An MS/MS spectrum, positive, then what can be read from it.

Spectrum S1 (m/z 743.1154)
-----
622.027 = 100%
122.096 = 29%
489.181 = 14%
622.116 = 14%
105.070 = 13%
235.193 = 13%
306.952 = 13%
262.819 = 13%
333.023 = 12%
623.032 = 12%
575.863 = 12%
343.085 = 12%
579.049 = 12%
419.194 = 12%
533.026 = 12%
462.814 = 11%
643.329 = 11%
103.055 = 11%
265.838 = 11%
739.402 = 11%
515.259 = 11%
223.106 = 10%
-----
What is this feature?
Small ions: 122.096 C8H12N+, 105.070 C8H9+, 103.055 C8H7+. Retention 1.2 min.

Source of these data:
Organism listed for the study: Homo sapiens
Acquired on: maXis
Preparation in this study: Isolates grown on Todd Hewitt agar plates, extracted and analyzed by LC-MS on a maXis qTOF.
Sample metadata: medium: Todd Hewitt agar; material: clinical isolate from cystic fibrosis patient
Project: CF Strains Todd Hewitt Agar
